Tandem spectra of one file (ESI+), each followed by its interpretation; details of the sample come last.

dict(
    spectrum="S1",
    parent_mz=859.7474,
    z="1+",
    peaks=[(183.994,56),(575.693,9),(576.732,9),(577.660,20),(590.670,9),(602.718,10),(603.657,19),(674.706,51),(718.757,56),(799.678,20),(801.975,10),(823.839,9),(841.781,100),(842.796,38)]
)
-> Best ion formula, uncertain: C53H99N2O6+. Another ion of the same compound would help confirm this. Observed at 4135 s.

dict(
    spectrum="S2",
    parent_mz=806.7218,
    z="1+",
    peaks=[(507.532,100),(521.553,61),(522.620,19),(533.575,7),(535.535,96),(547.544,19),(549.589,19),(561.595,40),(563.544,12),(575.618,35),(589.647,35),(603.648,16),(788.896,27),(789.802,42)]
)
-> Composition C50H96NO6+; not identified further. This scan alone may not settle the call. Observed at 4147 s.

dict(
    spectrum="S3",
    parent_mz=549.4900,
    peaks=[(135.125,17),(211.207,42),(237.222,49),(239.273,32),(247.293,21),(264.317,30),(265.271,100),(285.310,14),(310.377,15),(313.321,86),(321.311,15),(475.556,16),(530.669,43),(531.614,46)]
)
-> Composition C35H65O4+; not identified further. This scan alone may not settle the call. Observed at 4169 s.

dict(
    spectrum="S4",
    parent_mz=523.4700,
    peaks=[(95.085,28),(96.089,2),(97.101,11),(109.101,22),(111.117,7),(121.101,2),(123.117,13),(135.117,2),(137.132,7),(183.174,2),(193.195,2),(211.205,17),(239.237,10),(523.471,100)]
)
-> Best ion formula, uncertain: C33H63O4+. Observed at 4178 s.
Peaks:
- 523.471: C33H63O4+ precursor
- 239.237: C16H31O+
- 211.205: C14H27O+
- 193.195: C14H25+
- 183.174: C12H23O+
- 137.132: C10H17+
- 135.117: C10H15+
- 123.117: C9H15+
- 121.101: C9H13+
- 111.117: C8H15+
- 109.101: C8H13+
- 97.101: C7H13+
- 95.085: C7H11+

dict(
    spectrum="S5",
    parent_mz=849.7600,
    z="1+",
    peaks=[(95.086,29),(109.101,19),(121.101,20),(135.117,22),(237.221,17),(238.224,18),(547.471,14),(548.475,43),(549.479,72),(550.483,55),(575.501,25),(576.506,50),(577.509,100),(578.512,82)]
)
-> Low-mass fragments fit 135.117 C10H15+, 121.101 C9H13+, 109.101 C8H13+, 95.086 C7H11+. Observed at 4180 s.

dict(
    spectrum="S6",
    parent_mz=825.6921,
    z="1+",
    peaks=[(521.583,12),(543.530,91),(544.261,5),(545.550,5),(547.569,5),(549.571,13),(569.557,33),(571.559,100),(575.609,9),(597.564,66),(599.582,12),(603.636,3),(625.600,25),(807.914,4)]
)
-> Best ion formula, uncertain: C51H94NaO6+. This scan alone may not settle the call. Observed at 4181 s.

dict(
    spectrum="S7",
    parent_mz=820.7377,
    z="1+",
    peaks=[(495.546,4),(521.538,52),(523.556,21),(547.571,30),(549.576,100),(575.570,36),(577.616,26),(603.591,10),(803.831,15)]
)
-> Composition C51H98NO6+; not identified further. This scan alone may not settle the call. Some main peaks are unassigned, so the spectrum may be mixed. Observed at 4190 s.

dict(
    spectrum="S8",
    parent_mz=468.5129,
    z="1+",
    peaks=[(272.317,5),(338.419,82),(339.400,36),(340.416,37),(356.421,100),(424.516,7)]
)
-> Composition C31H66NO+; not identified further. This scan alone may not settle the call. Some main peaks are unassigned, so the spectrum may be mixed. Observed at 4191 s.

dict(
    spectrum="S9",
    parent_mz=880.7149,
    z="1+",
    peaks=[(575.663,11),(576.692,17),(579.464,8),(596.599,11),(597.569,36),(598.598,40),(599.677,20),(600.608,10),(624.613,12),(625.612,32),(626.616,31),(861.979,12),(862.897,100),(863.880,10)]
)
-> Best ion formula, uncertain: C52H99NO7P+. This scan alone may not settle the call. Observed at 4191 s.

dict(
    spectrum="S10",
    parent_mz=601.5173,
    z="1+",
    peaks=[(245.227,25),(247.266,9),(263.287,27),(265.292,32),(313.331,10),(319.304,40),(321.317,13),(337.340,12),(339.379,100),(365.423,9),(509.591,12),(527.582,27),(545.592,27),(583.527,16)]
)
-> Best ion formula, uncertain: C39H69O4+. Some main peaks are unassigned, so the spectrum may be mixed. Observed at 4195 s.

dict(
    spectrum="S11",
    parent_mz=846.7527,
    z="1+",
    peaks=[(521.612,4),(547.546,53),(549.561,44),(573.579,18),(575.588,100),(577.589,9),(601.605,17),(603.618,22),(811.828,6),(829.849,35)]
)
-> Composition C53H100NO6+; not identified further. This scan alone may not settle the call. Observed at 4196 s.

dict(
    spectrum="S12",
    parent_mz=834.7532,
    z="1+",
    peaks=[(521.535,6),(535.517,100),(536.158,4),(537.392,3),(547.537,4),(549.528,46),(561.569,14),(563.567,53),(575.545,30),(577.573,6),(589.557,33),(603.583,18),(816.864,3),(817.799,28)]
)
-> Composition C52H100NO6+; not identified further. This scan alone may not settle the call. Observed at 4197 s.

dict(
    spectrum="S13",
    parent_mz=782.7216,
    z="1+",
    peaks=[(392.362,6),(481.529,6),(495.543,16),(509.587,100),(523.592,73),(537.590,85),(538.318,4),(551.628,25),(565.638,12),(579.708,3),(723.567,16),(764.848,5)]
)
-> Best ion formula, uncertain: C48H96NO6+. Observed at 4205 s.

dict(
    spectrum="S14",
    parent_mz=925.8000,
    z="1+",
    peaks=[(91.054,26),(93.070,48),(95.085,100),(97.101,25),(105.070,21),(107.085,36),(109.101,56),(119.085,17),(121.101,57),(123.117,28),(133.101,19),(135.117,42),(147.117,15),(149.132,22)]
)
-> Best ion formula, uncertain: C59H106NO6+. Observed at 4207 s.

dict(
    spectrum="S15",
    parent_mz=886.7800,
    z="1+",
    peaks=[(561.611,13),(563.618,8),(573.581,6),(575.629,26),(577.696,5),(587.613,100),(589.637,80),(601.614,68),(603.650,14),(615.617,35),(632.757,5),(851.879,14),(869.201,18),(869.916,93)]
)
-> Best ion formula, uncertain: C56H104NO6+. This scan alone may not settle the call. Observed at 4211 s.

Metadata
Sample origin: Homo sapiens
Mass spectrometer: LTQ Orbitrap Velos
Preparation in this study: MPLEx chloroform/methanol extraction of cells; lipid (organic) phase dried and analysed by reversed-phase LC-MS/MS on LTQ Orbitrap Velos, positive mode, HSS T3 column.
Treatment: icMERS-CoV infection
Material: primary human airway epithelial cells
Time: 0 h
Method: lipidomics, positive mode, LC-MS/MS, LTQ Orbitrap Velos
Extract: MPLEx chloroform/methanol, lipid phase
Title: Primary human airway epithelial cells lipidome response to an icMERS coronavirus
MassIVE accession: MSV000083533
